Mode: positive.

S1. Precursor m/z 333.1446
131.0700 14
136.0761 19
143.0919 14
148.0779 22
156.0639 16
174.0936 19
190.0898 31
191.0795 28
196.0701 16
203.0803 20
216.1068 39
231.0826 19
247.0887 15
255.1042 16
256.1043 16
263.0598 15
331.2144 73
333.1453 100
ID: Tentative composition C17H21N2O5+. A better scan would help confirm this. Some main peaks are unassigned, so the spectrum may be mixed. Elutes at 3.9 min.

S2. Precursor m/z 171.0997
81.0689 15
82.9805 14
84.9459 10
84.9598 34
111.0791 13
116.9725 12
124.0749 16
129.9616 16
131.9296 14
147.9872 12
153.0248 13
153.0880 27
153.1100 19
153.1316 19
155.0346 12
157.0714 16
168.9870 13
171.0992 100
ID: Neutral losses: C2H4O2 to 111.0791. Elutes at 4.0 min.

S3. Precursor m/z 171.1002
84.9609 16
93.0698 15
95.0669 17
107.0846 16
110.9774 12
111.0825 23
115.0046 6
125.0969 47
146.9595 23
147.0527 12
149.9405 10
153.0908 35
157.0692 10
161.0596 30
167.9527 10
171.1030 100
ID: Neutral losses: H2O to 153.0908, CH2O2 + H2O to 107.0846. Low-mass fragments fit 93.0698 C7H9+. Elutes at 3.6 min.

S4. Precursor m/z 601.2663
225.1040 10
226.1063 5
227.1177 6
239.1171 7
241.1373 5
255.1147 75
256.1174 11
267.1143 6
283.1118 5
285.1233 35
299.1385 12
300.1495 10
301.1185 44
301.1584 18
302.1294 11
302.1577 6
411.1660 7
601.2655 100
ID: C33H37N4O7+; most likely C33H36N4O7 as [M+H]+. No structure assigned. Likely class: Tetrapyrroles and derivatives. Confidence 0.93. Elutes at 4.0 min.
Peak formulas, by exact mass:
227.1177 C14H15N2O+
267.1143 C16H15N2O2+
283.1118 C21H15O+
285.1233 C16H17N2O3+
299.1385 C17H19N2O3+
300.1495 C20H18N3+
301.1185 C16H17N2O4+
301.1584 C22H21O+
302.1294 C19H16N3O+
411.1660 C21H23N4O5+
601.2655 C33H37N4O7+ precursor

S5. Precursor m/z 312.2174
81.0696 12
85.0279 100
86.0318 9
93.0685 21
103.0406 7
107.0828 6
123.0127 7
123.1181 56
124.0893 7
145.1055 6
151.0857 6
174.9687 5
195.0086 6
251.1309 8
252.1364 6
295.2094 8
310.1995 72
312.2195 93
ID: Low-mass fragments fit 85.0279 C4H5O2+, 81.0696 C6H9+. Elutes at 4.1 min.

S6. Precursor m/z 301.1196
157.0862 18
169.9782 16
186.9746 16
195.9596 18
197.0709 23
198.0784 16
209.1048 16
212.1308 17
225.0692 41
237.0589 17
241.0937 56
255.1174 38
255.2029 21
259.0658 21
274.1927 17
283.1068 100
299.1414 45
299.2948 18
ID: Tentative composition C16H17N2O4+. Some main peaks are unassigned, so the spectrum may be mixed. Elutes at 4.0 min.

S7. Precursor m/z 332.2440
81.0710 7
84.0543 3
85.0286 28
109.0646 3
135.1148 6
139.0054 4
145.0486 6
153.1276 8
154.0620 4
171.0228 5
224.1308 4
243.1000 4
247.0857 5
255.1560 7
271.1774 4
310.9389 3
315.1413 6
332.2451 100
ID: Tentative composition C17H34NO5+. Elutes at 4.5 min.

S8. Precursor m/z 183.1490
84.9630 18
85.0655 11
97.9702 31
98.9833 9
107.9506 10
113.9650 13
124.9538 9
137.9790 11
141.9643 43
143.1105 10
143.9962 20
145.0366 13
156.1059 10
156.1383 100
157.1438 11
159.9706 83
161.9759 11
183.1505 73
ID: The ion is C10H19N2O+. A better scan would help confirm this. Some main peaks are unassigned, so the spectrum may be mixed. Elutes at 3.8 min.

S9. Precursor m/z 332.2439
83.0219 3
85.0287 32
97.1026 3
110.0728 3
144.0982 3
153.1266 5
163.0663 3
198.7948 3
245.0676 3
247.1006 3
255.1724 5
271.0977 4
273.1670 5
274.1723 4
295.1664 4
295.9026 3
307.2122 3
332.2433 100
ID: Tentative composition C17H34NO5+. Elutes at 4.5 min.

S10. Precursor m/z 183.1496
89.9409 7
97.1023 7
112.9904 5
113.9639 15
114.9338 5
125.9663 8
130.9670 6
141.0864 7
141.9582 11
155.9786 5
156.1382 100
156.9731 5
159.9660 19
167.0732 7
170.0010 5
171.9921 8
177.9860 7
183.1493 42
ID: C10H19N2O+; most likely C10H18N2O as [M+H]+. No structure assigned. A better scan would help confirm this. Confidence 0.92. Elutes at 3.8 min.
Peak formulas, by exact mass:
97.1023 C7H13+ loss of C3H6N2O
156.1382 C9H18NO+ loss of HCN
183.1493 C10H19N2O+ precursor

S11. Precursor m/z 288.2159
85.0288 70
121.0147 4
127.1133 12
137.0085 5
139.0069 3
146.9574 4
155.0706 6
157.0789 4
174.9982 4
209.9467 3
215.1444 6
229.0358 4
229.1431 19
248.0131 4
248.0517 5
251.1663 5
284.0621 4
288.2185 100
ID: Tentative composition C15H30NO4+. Likely class: Fatty Acyls. Confidence 0.84. Elutes at 4.4 min.
Peak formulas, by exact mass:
85.0288 C4H5O2+
155.0706 C8H11O3+
229.1431 C12H21O4+ loss of C3H9N
288.2185 C15H30NO4+ precursor

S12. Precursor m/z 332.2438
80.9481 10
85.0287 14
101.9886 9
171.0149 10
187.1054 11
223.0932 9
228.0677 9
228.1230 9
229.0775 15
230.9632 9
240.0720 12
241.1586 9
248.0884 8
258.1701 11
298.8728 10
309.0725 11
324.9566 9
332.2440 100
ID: The ion is C17H34NO5+. A better scan would help confirm this. Elutes at 4.5 min.

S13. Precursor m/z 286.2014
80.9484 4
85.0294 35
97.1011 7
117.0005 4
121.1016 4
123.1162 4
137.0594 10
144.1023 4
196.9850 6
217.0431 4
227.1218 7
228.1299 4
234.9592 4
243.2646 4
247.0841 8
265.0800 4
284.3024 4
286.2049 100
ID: Low-mass fragments fit 144.1023 C7H14NO2+, 121.1016 C9H13+, 97.1011 C7H13+. Elutes at 3.7 min.

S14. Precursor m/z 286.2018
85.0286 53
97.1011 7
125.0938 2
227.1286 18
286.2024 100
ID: The ion is C15H28NO4+. A better scan would help confirm this. Confidence 0.97. Elutes at 3.7 min.
Peak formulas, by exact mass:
85.0286 C4H5O2+
97.1011 C7H13+
227.1286 C12H19O4+ loss of C3H9N
286.2024 C15H28NO4+ precursor

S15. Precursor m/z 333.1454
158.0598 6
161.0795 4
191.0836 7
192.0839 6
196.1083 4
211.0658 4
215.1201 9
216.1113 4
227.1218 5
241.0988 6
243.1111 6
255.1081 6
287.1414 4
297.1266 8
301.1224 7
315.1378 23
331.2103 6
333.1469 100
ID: The ion is C17H21N2O5+. A better scan would help confirm this. Elutes at 4.2 min.

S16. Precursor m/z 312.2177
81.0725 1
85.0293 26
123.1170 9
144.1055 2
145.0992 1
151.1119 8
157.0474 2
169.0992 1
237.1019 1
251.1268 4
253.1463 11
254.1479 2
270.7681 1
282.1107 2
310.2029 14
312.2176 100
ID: Tentative composition C17H30NO4+. A better scan would help confirm this. Confidence 0.89. Elutes at 4.1 min.
Peak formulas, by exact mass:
85.0293 C4H5O2+
123.1170 C9H15+
151.1119 C10H15O+
312.2176 C17H30NO4+ precursor

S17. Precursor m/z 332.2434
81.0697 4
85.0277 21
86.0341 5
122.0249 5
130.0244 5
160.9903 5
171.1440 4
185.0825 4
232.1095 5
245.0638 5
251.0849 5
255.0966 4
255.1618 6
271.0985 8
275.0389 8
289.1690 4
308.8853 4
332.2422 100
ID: The ion is C17H34NO5+. A better scan would help confirm this. Elutes at 4.4 min.

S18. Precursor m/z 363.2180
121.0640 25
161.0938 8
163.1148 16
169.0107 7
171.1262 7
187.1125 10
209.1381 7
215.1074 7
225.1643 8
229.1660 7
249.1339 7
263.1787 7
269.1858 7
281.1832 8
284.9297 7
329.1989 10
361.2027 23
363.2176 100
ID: The ion is C21H31O5+. A better scan would help confirm this. Elutes at 4.4 min.

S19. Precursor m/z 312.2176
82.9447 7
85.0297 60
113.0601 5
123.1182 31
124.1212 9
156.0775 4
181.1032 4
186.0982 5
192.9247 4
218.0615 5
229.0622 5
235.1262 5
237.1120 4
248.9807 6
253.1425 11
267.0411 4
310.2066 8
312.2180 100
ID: Tentative composition C17H30NO4+. Elutes at 4.1 min.

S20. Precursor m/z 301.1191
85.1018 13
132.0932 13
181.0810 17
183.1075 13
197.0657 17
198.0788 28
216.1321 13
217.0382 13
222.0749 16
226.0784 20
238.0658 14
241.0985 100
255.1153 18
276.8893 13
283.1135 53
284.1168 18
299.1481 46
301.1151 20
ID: Tentative composition C16H17N2O4+. Elutes at 4.0 min.

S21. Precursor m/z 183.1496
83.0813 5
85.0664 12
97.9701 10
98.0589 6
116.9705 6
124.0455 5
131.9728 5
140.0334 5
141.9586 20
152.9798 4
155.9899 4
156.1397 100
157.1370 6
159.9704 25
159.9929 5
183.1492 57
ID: The ion is C10H19N2O+. A better scan would help confirm this. Elutes at 3.8 min.

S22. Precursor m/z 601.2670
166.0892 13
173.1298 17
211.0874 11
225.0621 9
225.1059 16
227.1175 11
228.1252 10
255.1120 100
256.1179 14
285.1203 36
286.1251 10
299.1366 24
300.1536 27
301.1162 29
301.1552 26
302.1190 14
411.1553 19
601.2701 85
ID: Tentative composition C33H37N4O7+. Likely class: Tetrapyrroles and derivatives. Confidence 0.56. Elutes at 3.9 min.
Peak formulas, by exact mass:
211.0874 C13H11N2O+
225.0621 C8H9N4O4+
227.1175 C14H15N2O+
255.1120 C15H15N2O2+
285.1203 C11H17N4O5+
301.1552 C17H21N2O3+
411.1553 C22H23N2O6+
601.2701 C33H37N4O7+ precursor

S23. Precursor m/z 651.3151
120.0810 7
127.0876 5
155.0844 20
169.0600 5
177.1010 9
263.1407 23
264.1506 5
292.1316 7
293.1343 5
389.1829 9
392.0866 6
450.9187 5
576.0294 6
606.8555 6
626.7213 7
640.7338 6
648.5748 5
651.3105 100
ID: Low-mass fragments fit 127.0876 C6H11N2O+, 120.0810 C8H10N+. Often a marker: 120.0810 (phenylalanine immonium); isomers are possible. Elutes at 3.8 min.

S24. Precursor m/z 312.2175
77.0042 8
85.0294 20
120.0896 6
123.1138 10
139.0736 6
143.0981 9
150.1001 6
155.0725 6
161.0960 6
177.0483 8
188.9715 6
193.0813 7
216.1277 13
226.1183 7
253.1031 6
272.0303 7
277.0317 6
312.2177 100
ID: Tentative composition C17H30NO4+. Elutes at 4.6 min.

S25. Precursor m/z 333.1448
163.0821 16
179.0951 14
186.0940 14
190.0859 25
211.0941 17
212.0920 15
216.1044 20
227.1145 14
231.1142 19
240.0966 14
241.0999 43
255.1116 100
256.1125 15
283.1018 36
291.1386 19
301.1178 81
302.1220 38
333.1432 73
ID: Tentative composition C17H21N2O5+. Elutes at 4.1 min.

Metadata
Sample origin: Homo sapiens
Instrument: maXis 4G
Preparation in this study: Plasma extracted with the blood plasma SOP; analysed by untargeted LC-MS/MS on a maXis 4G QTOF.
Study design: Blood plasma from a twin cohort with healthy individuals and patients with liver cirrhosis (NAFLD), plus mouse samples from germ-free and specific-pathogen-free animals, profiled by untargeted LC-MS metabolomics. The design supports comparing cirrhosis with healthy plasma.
Material: blood plasma
Clinical group: healthy
Dataset: Nobel twin study blood plasma
MassIVE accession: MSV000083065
